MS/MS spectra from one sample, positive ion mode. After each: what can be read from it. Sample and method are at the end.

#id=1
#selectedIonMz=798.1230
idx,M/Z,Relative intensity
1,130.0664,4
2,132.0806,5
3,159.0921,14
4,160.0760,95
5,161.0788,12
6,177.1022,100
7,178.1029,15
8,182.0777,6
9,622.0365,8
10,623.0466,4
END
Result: Fragments with one fitting formula: 159.0921 C10H11N2+, 132.0806 C9H10N+. Elutes at 0.9 min.

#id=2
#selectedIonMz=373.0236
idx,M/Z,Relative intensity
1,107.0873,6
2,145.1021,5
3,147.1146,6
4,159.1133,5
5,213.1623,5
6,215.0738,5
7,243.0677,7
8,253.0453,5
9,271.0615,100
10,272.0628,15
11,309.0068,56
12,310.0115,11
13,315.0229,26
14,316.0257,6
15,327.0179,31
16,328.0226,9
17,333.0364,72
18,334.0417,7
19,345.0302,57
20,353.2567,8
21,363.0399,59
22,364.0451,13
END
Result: Precursor loses CH2O2 to 327.0179, CH2O2 + H2O to 309.0068. Elutes at 4.9 min.

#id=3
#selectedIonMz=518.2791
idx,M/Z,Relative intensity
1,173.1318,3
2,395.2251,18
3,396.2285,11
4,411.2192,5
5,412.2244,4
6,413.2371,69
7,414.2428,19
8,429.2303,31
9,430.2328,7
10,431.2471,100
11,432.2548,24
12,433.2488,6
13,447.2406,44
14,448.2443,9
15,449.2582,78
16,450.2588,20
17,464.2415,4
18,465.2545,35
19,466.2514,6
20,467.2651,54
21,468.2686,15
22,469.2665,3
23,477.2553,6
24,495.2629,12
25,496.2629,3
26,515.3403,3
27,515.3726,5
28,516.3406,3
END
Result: Candidate ion formulas, none certain: C25H44NO8S+ (score 0.23, explains 73%). Elutes at 6.0 min.

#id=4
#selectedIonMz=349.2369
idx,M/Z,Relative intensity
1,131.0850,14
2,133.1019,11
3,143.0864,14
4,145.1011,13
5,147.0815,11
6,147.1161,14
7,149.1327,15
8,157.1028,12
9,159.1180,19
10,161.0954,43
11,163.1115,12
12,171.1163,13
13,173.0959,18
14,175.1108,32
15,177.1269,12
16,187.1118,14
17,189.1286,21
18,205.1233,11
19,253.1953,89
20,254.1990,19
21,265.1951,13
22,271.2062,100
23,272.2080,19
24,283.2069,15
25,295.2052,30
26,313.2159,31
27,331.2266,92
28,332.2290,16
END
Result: C21H33O4+; most likely C21H32O4 as [M+H]+. No structure assigned. Likely class: Steroids and steroid derivatives. (p = 0.80). Elutes at 4.7 min.
Candidates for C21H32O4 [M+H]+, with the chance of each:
  CC(=O)C1(O)CCC2C3CCC4CC(O)CCC4(C)C3C(=O)CC21C (44%)
  Alfadolone, CC12CC(=O)C3C(CCC4CC(O)CCC43C)C1CCC2C(=O)CO (30%)
  CC(=O)C1(O)CCC2C3CC(=O)C4CC(O)CCC4(C)C3CCC21C (6%)
  other (20%)
Fragment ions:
  131.0850: C10H11+
  133.1019: C10H13+
  143.0864: C11H11+
  145.1011: C11H13+
  147.0815: C10H11O+
  147.1161: C11H15+
  149.1327: C11H17+
  161.0954: C11H13O+
  163.1115: C11H15O+
  171.1163: C13H15+
  173.0959: C12H13O+
  177.1269: C12H17O+
  187.1118: C13H15O+
  205.1233: C13H17O2+
  253.1953: C19H25+ (C2H8O4 lost)
  265.1951: C20H25+ (CH8O4 lost)
  271.2062: C19H27O+ (C2H6O3 lost)
  295.2052: C21H27O+ (3 H2O lost)
  313.2159: C21H29O2+ (2 H2O lost)
  331.2266: C21H31O3+ (H2O lost)

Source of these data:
Sample origin: Acinonyx jubatus
Mass spectrometer: maXis
Health: healthy
Material: feces
Treatment: diet change to new meat diet
Method: C18 positive ESI maXis
Time: Day 11
Project: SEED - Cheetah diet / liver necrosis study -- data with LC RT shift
